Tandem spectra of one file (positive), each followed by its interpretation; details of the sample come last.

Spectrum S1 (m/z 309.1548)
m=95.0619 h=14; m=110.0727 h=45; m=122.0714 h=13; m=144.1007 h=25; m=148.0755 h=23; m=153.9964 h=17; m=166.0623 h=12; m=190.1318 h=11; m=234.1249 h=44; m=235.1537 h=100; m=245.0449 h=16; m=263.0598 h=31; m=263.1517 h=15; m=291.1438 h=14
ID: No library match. Formula candidates: C14H21N4O4+ (66% of fragment height). Top candidate: [M+H]+ of C14H20N4O4. Losses from the precursor: CH2O2 to 263.1517, C2H5NO2 to 234.1249. It comes off at 2.2 min.

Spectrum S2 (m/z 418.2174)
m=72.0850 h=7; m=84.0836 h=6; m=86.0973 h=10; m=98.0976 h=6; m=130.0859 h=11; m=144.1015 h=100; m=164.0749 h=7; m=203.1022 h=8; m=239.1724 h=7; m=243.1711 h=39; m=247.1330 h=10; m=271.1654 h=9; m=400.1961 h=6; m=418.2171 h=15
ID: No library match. No formula scored well. Fragments with one fitting formula: 98.0976 C6H12N+, 86.0973 C5H12N+. It comes off at 2.2 min.

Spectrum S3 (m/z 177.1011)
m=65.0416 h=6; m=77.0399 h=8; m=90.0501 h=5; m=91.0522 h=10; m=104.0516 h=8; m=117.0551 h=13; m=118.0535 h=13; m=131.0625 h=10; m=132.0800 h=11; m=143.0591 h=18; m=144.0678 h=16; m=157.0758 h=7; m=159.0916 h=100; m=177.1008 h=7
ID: Tentative composition C10H13N2O+. Possibly formed in the source. Estimated probability 0.85. It comes off at 2.2 min.

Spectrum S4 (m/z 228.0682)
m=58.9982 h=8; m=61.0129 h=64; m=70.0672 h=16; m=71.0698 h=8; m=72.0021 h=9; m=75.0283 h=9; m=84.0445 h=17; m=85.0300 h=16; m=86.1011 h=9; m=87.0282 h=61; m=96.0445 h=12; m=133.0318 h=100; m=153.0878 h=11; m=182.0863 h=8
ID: Tentative composition C10H14NO3S+. This spectrum alone may not be enough to confirm it. Much of the strong signal is not assigned to this ion. It comes off at 2.2 min.

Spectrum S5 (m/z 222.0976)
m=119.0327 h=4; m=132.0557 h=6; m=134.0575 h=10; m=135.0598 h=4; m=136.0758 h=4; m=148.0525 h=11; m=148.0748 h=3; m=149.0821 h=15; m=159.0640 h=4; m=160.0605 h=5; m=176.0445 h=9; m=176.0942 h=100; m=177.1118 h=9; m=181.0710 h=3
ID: C9H12N5O2+; most likely C9H11N5O2 as [M+H]+. No structure assigned. Estimated probability 0.81. It comes off at 2.2 min.
Chance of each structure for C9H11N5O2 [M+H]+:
  2-(7H-purin-6-ylamino)butanoic acid, CCC(Nc1ncnc2nc[nH]c12)C(=O)O, p=10%
  [6-(dimethylamino)-9H-purin-9-yl]acetic acid, CN(C)c1ncnc2c1ncn2CC(=O)O, p=3%
  something else, p=87%

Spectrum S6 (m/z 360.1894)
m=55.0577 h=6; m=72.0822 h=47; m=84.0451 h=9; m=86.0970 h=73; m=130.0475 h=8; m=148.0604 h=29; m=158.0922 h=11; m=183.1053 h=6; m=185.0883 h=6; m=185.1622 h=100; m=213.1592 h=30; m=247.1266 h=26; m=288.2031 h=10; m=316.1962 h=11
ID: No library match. No formula scored well. Fragments with one fitting formula: 86.0970 C5H12N+, 84.0451 C4H6NO+. Often a marker: 86.0970 (leucine or isoleucine immonium); isomers are possible. It comes off at 2.2 min.

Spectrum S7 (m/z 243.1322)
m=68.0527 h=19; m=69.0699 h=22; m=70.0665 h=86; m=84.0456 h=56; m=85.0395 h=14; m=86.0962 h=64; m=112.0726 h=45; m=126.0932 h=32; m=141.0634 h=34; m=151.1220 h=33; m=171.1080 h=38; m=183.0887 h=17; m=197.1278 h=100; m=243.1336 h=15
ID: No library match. No formula scored well. Losses from the precursor: CH2O2 to 197.1278. Fragments with one fitting formula: 86.0962 C5H12N+, 85.0395 C3H5N2O+, 69.0699 C5H9+. Often a marker: 86.0962 (leucine or isoleucine immonium); isomers are possible. It comes off at 2.2 min.

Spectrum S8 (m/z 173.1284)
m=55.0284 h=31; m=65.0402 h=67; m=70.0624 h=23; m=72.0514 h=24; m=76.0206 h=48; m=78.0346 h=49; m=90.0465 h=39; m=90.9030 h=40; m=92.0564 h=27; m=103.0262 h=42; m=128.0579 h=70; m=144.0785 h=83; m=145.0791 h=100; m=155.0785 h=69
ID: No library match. No formula scored well. Fragments with one fitting formula: 55.0284 C2H3N2+. It comes off at 2.3 min.

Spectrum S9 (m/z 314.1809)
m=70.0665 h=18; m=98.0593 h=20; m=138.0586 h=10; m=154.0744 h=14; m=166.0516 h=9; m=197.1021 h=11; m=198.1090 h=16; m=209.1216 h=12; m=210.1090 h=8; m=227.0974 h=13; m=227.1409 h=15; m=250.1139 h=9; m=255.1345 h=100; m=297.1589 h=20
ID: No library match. No formula scored well. It comes off at 2.3 min.

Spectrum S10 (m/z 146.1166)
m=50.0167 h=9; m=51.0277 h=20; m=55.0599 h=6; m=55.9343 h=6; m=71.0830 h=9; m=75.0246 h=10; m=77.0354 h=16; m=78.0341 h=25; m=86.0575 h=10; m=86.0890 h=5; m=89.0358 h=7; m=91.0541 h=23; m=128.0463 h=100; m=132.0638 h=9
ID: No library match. No formula scored well. It comes off at 2.3 min.

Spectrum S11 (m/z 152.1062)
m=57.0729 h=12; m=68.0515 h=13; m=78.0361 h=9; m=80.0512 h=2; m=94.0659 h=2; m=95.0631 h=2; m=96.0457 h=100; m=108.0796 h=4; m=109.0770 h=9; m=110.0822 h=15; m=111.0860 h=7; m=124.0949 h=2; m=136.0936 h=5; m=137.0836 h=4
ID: Tentative composition C9H14NO+. This spectrum alone may not be enough to confirm it. It comes off at 2.3 min.

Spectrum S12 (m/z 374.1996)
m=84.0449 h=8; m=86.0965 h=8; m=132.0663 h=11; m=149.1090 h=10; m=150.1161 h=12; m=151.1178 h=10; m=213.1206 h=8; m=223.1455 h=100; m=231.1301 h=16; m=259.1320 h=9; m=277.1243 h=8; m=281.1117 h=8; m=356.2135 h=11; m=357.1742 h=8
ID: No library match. No formula scored well. Fragments with one fitting formula: 132.0663 C5H10NO3+, 86.0965 C5H12N+, 84.0449 C4H6NO+. It comes off at 2.3 min.

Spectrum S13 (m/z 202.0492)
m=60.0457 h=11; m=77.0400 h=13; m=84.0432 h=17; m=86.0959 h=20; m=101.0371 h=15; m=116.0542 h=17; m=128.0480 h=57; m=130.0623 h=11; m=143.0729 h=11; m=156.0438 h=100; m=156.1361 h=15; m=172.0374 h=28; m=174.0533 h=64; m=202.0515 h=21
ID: Tentative composition C11H8NO3+. Possibly formed in the source. It comes off at 2.3 min.

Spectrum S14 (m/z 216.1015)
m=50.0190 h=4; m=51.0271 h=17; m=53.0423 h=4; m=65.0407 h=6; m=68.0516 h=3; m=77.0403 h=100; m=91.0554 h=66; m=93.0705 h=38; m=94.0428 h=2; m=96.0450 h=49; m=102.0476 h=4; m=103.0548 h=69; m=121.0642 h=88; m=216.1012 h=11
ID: C13H14NO2+; most likely C13H13NO2 as [M+H]+. No structure assigned. Estimated probability 0.78. It comes off at 2.3 min.

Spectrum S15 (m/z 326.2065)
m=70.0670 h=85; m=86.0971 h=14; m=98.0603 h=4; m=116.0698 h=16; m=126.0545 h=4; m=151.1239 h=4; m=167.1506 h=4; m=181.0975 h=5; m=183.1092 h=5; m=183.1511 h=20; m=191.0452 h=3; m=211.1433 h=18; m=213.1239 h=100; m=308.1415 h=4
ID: [M+H]+ of C16H27N3O4; a weak lead is Ile-Pro-Pro, CCC(C)C(N)C(=O)N1CCCC1C(=O)N1CCCC1C(=O)O or something close to it. Likely class: Polypeptides. Estimated probability 0.55. It comes off at 2.3 min.
Chance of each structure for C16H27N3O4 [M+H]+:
  Ile-Pro-Pro, CCC(C)C(N)C(=O)N1CCCC1C(=O)N1CCCC1C(=O)O, p=55%
  Leu-Pro-Pro, CC(C)CC(N)C(=O)N1CCCC1C(=O)N1CCCC1C(=O)O, p=13%
  something else, p=32%

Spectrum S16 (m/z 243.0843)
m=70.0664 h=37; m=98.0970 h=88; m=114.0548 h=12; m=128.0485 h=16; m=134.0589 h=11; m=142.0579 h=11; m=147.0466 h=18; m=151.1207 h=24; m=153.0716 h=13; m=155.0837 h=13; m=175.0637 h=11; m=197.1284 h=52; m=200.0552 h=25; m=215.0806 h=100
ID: Tentative composition C10H12N4NaO2+. It comes off at 2.3 min.

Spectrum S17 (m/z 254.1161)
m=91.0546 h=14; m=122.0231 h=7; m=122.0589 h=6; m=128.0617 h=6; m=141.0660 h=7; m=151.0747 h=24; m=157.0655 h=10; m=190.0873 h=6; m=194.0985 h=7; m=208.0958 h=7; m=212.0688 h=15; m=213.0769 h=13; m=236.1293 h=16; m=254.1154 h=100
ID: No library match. No formula scored well. Losses from the precursor: C3H6 to 212.0688. Fragments with one fitting formula: 91.0546 C7H7+. Often a marker: 91.0546 (benzyl or tropylium); isomers are possible. It comes off at 2.3 min.

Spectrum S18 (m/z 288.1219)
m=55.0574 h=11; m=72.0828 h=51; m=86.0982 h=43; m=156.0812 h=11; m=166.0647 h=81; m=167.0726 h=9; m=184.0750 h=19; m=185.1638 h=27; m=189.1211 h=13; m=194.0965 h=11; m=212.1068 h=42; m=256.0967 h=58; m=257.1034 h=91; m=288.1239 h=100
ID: C16H18NO4+; most likely C16H17NO4 as [M+H]+. No structure assigned. Estimated probability 0.85. It comes off at 2.4 min.

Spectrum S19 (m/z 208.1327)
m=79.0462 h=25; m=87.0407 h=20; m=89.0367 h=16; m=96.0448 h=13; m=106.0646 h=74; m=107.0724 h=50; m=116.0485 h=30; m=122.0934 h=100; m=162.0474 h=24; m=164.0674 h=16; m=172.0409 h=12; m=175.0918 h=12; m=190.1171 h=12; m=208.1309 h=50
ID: Ion formula C12H18NO2+; adduct and structure open. Much of the strong signal is not assigned to this ion. It comes off at 2.4 min.

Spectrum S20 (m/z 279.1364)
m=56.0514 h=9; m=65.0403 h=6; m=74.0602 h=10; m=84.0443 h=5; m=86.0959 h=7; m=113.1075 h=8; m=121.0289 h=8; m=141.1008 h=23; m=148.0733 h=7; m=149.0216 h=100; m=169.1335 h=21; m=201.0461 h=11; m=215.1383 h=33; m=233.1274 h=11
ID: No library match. No formula scored well. Fragments with one fitting formula: 113.1075 C6H13N2+, 86.0959 C5H12N+, 74.0602 C3H8NO+. It comes off at 2.4 min.

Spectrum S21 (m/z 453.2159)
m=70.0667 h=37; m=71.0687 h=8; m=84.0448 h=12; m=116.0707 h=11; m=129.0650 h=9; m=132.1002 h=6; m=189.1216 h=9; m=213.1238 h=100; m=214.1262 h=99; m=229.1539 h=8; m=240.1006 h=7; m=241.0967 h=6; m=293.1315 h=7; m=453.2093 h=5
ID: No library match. No formula scored well. Fragments with one fitting formula: 116.0707 C5H10NO2+, 84.0448 C4H6NO+. It comes off at 2.4 min.

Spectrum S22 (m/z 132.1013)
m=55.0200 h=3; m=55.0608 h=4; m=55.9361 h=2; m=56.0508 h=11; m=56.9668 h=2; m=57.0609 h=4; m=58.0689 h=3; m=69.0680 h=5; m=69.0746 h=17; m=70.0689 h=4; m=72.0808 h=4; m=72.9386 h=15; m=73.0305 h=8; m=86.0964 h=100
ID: [M+H]+ of C6H13NO2; a weak lead is Isoleucine, CCC(C)C(N)C(=O)O or something close to it. Likely class: Carboxylic acids and derivatives. This scan alone may not settle the call. Estimated probability 0.62. It comes off at 2.4 min.
Chance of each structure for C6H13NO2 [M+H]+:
  Isoleucine, CCC(C)C(N)C(=O)O, p=62%
  Leucine, CC(C)CC(N)C(=O)O, p=6%
  something else, p=32%

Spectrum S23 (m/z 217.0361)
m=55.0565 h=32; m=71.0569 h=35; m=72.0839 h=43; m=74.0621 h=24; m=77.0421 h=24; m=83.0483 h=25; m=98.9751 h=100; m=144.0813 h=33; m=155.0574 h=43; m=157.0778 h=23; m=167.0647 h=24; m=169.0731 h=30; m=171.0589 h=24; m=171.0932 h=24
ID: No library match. No formula scored well. It comes off at 2.5 min.

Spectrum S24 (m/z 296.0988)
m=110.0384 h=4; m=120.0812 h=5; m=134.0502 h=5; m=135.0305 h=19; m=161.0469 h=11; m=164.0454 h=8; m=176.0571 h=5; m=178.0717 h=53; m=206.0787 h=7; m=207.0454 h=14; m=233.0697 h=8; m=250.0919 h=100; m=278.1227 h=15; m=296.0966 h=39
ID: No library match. No formula scored well. It comes off at 2.5 min.

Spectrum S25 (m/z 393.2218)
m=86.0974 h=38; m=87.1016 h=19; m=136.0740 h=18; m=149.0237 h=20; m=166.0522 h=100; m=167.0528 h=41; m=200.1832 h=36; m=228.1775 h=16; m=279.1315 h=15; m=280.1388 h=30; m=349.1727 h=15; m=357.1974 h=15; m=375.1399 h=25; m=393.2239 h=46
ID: Tentative composition C17H34N3O5S+. What was isolated is the M+1 isotope of that ion. Estimated probability 0.64. It comes off at 2.5 min.

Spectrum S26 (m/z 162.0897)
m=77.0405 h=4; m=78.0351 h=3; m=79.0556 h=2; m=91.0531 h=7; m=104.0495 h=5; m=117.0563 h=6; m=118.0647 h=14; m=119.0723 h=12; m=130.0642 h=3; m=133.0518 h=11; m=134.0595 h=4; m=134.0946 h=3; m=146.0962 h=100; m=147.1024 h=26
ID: Tentative composition C10H12NO+. Possibly formed in the source. It comes off at 2.5 min.

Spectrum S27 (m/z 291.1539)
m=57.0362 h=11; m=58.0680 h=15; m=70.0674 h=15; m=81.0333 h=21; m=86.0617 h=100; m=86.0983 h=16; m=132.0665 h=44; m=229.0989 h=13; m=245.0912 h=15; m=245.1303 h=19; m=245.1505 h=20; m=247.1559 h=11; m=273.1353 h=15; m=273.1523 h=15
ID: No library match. No formula scored well. Losses from the precursor: CH2O2 to 245.1505. It comes off at 2.5 min.

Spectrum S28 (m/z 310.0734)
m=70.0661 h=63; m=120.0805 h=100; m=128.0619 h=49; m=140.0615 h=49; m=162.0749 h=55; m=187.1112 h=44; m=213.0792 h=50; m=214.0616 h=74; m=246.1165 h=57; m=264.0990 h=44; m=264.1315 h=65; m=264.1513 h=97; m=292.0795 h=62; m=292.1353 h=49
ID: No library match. No formula scored well. Fragments with one fitting formula: 120.0805 C8H10N+, 70.0661 C4H8N+. Often a marker: 120.0805 (phenylalanine immonium), 70.0661 (proline immonium); isomers are possible. It comes off at 2.5 min.

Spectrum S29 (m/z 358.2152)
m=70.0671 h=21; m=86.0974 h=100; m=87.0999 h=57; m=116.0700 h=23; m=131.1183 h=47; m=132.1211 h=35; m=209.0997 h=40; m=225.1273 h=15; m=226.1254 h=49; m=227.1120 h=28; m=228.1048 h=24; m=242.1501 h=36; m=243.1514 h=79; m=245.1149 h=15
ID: C16H29N4O5+; most likely C16H28N4O5 as [M+H]+. No structure assigned. What was isolated is the M+1 isotope of that ion. Estimated probability 0.90. It comes off at 2.5 min.

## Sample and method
Source given for the study: vinegar
Mass spectrometer: Agilent 5977B,  TripleTOF5600
Material: commercial vinegar
Title: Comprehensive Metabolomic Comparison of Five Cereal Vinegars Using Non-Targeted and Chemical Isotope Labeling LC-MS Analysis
Tags: GC-MS, LC-MS
